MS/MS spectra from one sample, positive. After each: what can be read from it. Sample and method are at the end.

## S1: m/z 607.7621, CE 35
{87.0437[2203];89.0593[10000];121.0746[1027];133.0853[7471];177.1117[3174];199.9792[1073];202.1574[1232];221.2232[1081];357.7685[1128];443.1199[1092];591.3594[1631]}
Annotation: No annotation. The spectrum may be mixed. Retention 0.3 min.

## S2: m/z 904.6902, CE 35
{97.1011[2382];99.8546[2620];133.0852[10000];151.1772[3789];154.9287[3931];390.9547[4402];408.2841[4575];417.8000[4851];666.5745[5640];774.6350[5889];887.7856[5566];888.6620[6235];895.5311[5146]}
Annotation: No annotation. Retention 1.4 min.

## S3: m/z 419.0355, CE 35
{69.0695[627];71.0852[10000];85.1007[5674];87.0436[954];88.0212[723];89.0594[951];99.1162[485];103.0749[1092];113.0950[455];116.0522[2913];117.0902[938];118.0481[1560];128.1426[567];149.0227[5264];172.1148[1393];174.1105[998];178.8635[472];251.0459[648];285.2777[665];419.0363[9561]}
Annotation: Unassigned. The spectrum may be mixed. Retention 1.7 min.

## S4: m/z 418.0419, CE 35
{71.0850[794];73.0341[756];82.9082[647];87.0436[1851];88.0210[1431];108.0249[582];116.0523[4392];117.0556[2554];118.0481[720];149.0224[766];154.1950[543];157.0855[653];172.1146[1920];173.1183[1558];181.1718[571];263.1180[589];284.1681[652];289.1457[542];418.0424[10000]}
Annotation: Unknown. Retention 1.7 min.

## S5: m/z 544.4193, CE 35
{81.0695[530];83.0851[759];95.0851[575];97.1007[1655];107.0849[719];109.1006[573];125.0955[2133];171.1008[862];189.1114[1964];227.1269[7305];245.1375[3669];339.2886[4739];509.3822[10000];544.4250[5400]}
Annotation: Neutral losses: H2O + NH3 to 509.3822. Tentative formulas, best first: C30H58NO7+, score 0.92. Assuming C30H58NO7+: peaks explained: 509.3822 C30H53O6+, 339.2886 C21H39O3+, 245.1375 C12H21O5+, 227.1269 C12H19O4+, 189.1114 C9H17O4+, 171.1008 C9H15O3+, 125.0955 C8H13O+, 109.1006 C8H13+, 107.0849 C8H11+, 97.1007 C7H13+, 95.0851 C7H11+, 83.0851 C6H11+, 81.0695 C6H9+. The spectrum may be mixed. Retention 1.7 min.

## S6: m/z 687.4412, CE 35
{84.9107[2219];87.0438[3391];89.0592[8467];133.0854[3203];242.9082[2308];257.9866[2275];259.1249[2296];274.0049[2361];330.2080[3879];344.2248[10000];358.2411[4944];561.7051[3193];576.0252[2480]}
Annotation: The ion at 344.2248 would be the monomer if this is a proton-bound dimer. Retention 1.9 min.

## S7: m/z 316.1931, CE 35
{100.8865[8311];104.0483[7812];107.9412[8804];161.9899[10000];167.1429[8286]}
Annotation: Ion formula probably C16H30NO3S+. Some main peaks are unassigned, so the spectrum may be mixed. Retention 1.9 min.

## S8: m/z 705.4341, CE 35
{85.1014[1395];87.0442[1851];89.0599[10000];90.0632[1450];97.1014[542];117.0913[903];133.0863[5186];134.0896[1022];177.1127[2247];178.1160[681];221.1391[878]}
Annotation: Not annotated. Retention 2.0 min.

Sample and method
Sample origin: Homo sapiens
Mass spectrometer: Obitrap ID-X Tribrid
Decomposition stage: Fresh
Material: tibial bone
Time: 2-10 days (fresh, pre-placement)
Clinical group: deceased body donor
Method: HILIC, positive ESI, metabolomics
Study: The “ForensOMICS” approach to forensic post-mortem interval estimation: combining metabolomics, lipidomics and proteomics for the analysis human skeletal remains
